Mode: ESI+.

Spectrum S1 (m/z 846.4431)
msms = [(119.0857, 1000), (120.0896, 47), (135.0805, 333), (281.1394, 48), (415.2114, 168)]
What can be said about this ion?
Best ion formula, uncertain: C48H64NO12+. Another ion of the same compound would help confirm this. Estimated probability 0.70. Retention 3.9 min.
Peak assignments: 415.2114 C24H31O6+; 281.1394 C15H21O5+; 135.0805 C9H11O+; 119.0857 C9H11+

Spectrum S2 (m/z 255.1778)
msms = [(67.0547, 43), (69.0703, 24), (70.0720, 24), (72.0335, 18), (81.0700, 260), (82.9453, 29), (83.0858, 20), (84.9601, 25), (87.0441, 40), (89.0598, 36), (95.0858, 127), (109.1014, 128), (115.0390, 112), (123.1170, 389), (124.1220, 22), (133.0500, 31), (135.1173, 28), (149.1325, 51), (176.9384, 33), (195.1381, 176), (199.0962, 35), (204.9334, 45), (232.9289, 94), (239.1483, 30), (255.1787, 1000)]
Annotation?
Best ion formula, uncertain: C15H27OS+. A better scan would help confirm this. Estimated probability 0.75. Retention 3.9 min.
Peak assignments: 255.1787 precursor; 149.1325 C11H17+; 135.1173 C10H15+; 123.1170 C9H15+; 109.1014 C8H13+; 95.0858 C7H11+; 83.0858 C6H11+; 81.0700 C6H9+; 69.0703 C5H9+; 67.0547 C5H7+

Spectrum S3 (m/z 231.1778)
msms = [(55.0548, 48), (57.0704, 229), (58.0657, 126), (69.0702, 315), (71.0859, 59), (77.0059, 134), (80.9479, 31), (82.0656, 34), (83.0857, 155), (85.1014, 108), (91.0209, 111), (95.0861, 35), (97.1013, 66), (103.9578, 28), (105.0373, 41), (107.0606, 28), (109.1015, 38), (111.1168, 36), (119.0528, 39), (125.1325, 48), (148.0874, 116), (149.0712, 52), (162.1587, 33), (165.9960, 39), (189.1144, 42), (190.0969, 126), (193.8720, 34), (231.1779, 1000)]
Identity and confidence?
C13H27OS+; most likely C13H26OS as [M+H]+. No structure assigned. Estimated probability 0.73. Retention 3.8 min.
Peak assignments: 231.1779 precursor; 125.1325 C9H17+; 119.0528 C5H11OS+; 111.1168 C8H15+; 109.1015 C8H13+; 105.0373 C4H9OS+; 97.1013 C7H13+; 95.0861 C7H11+; 91.0209 C3H7OS+; 85.1014 C6H13+; 83.0857 C6H11+; 77.0059 C2H5OS+; 71.0859 C5H11+; 69.0702 C5H9+; 57.0704 C4H9+; 55.0548 C4H7+
Structure candidates for C13H26OS [M+H]+, most likely first: 1-sulfinyltridecane, CCCCCCCCCCCCC=S=O 0.10; other 0.90

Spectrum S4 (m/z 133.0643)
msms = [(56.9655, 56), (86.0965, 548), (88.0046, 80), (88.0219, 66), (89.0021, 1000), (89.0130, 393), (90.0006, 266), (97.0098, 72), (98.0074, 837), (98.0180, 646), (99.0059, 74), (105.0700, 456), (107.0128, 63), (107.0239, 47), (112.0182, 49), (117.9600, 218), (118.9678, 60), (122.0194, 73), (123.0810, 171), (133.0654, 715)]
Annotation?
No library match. No formula scored well. Neutral losses: CO to 105.0700. Low-mass fragments fit 105.0700 C8H9+, 86.0965 C5H12N+. Commonly read as 86.0965 (leucine or isoleucine immonium), though other structures fit. Retention 3.8 min.

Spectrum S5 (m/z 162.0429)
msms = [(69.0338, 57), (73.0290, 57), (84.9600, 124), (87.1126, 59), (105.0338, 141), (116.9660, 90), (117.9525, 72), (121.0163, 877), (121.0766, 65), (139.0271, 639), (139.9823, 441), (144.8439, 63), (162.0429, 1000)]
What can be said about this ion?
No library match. No formula scored well. Low-mass fragments fit 69.0338 C4H5O+. Retention 3.8 min.

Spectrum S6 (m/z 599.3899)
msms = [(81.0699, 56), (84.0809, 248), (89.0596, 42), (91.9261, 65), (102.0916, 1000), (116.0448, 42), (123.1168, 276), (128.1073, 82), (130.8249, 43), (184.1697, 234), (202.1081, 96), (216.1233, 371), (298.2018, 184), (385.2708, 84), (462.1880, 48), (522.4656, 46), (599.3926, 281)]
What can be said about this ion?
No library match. Ranked ion formulas (unconfirmed): C31H55N2O9+ 0.74. Under C31H55N2O9+: fragments: 385.2708 C20H37N2O5+, 298.2018 C16H28NO4+, 216.1233 C10H18NO4+, 202.1081 C9H16NO4+, 184.1697 C11H22NO+, 128.1073 C7H14NO+, 123.1168 C9H15+, 102.0916 C5H12NO+, 84.0809 C5H10N+, 81.0699 C6H9+. Retention 3.9 min.

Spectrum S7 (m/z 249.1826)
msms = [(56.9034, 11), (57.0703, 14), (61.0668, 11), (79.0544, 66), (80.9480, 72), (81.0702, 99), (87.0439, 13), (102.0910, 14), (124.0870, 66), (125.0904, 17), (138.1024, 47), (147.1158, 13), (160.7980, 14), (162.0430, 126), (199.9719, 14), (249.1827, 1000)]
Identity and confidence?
Composition C14H26NaO2+; not identified further. Another ion of the same compound would help confirm this. Retention 3.9 min.

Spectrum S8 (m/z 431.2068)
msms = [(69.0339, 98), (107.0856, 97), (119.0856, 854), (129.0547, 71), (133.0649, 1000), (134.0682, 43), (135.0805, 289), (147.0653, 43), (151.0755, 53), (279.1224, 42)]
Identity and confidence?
Best ion formula, uncertain: C24H31O7+. Estimated probability 0.58. Retention 3.8 min.
Peak assignments: 279.1224 C15H19O5+; 151.0755 C9H11O2+; 147.0653 C6H11O4+; 135.0805 C9H11O+; 133.0649 C9H9O+; 129.0547 C6H9O3+; 119.0856 C9H11+; 107.0856 C8H11+; 69.0339 C4H5O+

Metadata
Source given for the study: environmental samples
Instrument: Q Exactive
Study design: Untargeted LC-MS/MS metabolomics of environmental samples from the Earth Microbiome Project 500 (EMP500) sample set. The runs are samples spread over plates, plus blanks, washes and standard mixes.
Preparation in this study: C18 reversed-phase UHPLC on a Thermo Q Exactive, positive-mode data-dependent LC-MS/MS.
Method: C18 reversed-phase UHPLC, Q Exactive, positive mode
Study: EMP 500 Metabolomics
Keywords: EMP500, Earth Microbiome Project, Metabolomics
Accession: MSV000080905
